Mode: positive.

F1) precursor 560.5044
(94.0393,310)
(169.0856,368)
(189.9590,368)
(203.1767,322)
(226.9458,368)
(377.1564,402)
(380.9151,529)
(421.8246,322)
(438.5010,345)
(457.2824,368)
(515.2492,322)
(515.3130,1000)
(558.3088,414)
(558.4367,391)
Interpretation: Ion formula probably C36H66NO3+. A better scan would help confirm this. It comes off at 583 s.

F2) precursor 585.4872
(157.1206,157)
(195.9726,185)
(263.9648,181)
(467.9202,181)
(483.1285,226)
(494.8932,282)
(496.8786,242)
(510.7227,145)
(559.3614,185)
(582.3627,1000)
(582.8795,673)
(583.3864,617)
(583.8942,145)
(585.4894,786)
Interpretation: Ion formula probably C36H66NaO4+. A better scan would help confirm this. Some main peaks are unassigned, so the spectrum may be mixed. It comes off at 605 s.

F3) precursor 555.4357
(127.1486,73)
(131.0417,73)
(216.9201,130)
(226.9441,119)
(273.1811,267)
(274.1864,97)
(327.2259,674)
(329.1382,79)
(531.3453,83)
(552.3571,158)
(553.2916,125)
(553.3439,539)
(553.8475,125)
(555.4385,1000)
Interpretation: Fragments with one fitting formula: 127.1486 C9H19+. Formula: undetermined. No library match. It comes off at 600 s.

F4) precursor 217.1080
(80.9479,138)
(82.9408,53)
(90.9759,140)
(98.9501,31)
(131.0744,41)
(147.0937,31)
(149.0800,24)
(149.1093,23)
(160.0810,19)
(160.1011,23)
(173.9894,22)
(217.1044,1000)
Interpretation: Likely inorganic or metal-containing ion. It comes off at 580 s.

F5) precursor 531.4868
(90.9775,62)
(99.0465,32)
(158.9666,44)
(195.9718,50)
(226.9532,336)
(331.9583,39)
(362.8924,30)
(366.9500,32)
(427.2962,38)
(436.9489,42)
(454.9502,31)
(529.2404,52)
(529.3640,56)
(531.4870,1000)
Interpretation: The ion is C32H64N2NaO2+. This ion alone may not settle the call. It comes off at 575 s.

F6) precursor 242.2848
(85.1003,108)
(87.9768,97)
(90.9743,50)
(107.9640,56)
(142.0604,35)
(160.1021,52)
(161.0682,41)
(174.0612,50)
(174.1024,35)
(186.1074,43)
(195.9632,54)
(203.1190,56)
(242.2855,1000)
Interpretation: Ion formula probably C16H36N+. It comes off at 619 s.

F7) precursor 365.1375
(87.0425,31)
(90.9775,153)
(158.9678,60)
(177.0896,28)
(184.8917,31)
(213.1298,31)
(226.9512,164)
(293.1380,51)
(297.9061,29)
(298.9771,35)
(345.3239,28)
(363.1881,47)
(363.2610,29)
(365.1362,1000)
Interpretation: Ion formula probably C20H22NaO5+. A better scan would help confirm this. It comes off at 567 s.

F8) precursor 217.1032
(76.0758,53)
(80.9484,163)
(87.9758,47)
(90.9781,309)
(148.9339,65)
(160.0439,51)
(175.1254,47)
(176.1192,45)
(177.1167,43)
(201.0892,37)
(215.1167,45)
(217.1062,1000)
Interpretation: Likely inorganic or metal-containing ion. A better scan would help confirm this. It comes off at 583 s.

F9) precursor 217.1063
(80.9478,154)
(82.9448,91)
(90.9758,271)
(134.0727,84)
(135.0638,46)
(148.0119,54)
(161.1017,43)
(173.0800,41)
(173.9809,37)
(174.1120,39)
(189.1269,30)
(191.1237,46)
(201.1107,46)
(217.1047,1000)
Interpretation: Likely inorganic or metal-containing ion. A better scan would help confirm this. It comes off at 579 s.

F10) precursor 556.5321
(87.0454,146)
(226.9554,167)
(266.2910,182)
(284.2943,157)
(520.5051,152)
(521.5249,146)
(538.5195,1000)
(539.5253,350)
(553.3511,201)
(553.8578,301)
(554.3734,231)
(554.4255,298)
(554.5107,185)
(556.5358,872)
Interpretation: A weak lead: Cer 34:0;O3, C34H69NO4, [M+H]+. It comes off at 561 s.

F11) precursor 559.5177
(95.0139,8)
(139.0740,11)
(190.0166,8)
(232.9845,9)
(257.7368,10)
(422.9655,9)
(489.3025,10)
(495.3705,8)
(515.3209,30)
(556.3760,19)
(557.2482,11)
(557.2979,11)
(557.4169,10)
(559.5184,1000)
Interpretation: Ion formula probably C34H68N2NaO2+. This ion alone may not settle the call. It comes off at 620 s.

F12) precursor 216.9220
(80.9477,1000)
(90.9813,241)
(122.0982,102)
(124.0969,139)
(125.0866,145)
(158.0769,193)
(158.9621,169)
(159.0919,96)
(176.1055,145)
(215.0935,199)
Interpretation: Ion formula probably C5H4Cl3O3+. A better scan would help confirm this. It comes off at 589 s.

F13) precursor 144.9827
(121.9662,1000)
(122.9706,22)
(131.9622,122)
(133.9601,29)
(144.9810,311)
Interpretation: Likely inorganic or metal-containing ion. It comes off at 582 s.

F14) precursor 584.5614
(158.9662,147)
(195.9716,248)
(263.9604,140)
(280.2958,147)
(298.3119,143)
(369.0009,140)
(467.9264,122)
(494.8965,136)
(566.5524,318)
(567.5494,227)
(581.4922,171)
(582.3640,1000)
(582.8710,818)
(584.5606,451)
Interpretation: The ion is C36H74NO4+. A better scan would help confirm this. Some main peaks are unassigned, so the spectrum may be mixed. It comes off at 586 s.

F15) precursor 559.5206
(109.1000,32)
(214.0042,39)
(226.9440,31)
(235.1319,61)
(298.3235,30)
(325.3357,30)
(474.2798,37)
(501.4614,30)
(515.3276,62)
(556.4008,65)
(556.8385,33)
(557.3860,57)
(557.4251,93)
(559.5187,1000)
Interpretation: Ion formula probably C34H68N2NaO2+. This ion alone may not settle the call. It comes off at 618 s.

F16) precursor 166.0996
(84.0452,49) "C4H6NO+ loss of C4H6N2"
(107.0602,21)
(123.0939,34)
(124.0867,1000) "C6H10N3+ loss of C2H2O"
(125.0728,92) "C6H9N2O+ loss of C2H3N"
(138.1007,32)
(148.0881,58) "C8H10N3+ loss of H2O"
(149.0841,26)
(150.0793,21)
(166.0975,775) "C8H12N3O+ precursor"
Interpretation: C8H12N3O+; most likely C8H11N3O as [M+H]+. No structure assigned. It comes off at 567 s.
Chance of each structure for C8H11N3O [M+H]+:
  CC(=O)Nc1ccc(C)c(N)n1 (in silico) (0.08)
  N-(2,4-diaminophenyl)acetamide, CC(=O)Nc1ccc(N)cc1N (0.08)
  CC(=O)Nc1nc(N)ccc1C (in silico) (0.04)
  CC(=O)Nc1cc(C)cc(N)n1 (in silico) (0.04)
  something else (0.76)

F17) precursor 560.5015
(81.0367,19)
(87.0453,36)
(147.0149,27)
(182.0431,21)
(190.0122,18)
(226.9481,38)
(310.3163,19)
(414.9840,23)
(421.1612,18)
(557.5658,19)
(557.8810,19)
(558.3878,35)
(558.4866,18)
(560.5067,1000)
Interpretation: Ion formula probably C36H66NO3+. A better scan would help confirm this. It comes off at 585 s.

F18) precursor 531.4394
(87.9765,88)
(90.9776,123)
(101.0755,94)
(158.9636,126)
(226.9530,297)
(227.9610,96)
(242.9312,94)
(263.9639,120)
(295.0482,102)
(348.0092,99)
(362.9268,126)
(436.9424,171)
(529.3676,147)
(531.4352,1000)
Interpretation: Ion formula probably C32H60NaO4+. This ion alone may not settle the call. It comes off at 609 s.

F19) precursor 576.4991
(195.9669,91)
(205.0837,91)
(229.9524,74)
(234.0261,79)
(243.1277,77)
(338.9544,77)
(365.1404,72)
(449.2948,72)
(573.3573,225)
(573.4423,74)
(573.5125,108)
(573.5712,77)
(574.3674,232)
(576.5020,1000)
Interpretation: The ion is C34H67NNaO4+. This ion alone may not settle the call. It comes off at 564 s.

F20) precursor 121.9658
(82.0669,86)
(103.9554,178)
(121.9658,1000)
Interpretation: Likely inorganic or metal-containing ion. A better scan would help confirm this. It comes off at 580 s.

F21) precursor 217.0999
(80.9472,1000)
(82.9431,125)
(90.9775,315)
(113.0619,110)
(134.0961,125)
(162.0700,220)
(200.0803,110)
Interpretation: Likely inorganic or metal-containing ion. A better scan would help confirm this. It comes off at 591 s.

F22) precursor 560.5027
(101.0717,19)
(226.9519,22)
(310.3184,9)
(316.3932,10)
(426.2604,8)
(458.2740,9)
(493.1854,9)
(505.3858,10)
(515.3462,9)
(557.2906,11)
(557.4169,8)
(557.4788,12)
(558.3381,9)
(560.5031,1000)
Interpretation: Ion formula probably C36H66NO3+. A better scan would help confirm this. It comes off at 585 s.

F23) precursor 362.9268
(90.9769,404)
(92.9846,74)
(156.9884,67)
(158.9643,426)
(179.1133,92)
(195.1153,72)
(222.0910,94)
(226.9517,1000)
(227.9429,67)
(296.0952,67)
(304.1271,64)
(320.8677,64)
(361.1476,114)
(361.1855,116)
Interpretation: Likely inorganic or metal-containing ion. It comes off at 599 s.

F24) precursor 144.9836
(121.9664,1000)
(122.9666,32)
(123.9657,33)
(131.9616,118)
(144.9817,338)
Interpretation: Ion formula probably C5H2N2NaS+. A better scan would help confirm this. Some main peaks are unassigned, so the spectrum may be mixed. It comes off at 579 s.

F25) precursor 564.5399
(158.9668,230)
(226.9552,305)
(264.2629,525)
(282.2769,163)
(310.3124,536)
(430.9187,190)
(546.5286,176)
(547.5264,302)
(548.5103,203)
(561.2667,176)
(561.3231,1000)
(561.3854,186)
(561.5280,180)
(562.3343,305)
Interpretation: The ion is C36H70NO3+. A better scan would help confirm this. Some main peaks are unassigned, so the spectrum may be mixed. It comes off at 589 s.

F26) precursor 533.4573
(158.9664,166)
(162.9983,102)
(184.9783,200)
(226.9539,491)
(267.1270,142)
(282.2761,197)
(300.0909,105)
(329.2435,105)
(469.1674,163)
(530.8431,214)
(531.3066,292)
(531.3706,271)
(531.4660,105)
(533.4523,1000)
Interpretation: Ion formula probably C32H62NaO4+. This ion alone may not settle the call. Some main peaks are unassigned, so the spectrum may be mixed. It comes off at 602 s.

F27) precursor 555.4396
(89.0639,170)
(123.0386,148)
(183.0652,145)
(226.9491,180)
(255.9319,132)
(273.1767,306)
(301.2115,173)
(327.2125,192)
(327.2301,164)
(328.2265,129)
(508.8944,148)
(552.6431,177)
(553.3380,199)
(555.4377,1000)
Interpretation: Formula: undetermined. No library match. It comes off at 602 s.

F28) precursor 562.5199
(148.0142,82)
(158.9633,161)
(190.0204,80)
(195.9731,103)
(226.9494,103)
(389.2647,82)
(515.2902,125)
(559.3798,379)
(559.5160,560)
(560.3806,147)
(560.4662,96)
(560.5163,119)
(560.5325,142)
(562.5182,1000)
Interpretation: Ion formula probably C36H68NO3+. A better scan would help confirm this. It comes off at 602 s.

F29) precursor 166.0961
(107.0598,33) "C6H7N2+ loss of C2H5NO"
(124.0870,604) "C6H10N3+ loss of C2H2O"
(125.0711,50) "C6H9N2O+ loss of C2H3N"
(125.0867,59)
(138.1056,23)
(148.0854,57)
(149.0803,20)
(166.0975,1000) "C8H12N3O+ precursor"
Interpretation: C8H12N3O+; most likely C8H11N3O as [M+H]+. No structure assigned. It comes off at 568 s.
Chance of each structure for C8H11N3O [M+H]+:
  CC(=O)Nc1ccc(C)c(N)n1 (in silico) (0.08)
  CC(=O)Nc1cc(C)cc(N)n1 (in silico) (0.04)
  CC(=O)Nc1nc(N)ccc1C (in silico) (0.03)
  something else (0.85)

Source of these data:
Source: Homo sapiens
Acquired on: impact
Clinical group: healthy
Time: day 24
Material: feces
Extract: ethanol-water (9:1)
Method: C18 reverse phase, ESI positive, Maxis Impact HD
Title: Malawi Legume Study
Tags: Stool, metabolomics
Accession: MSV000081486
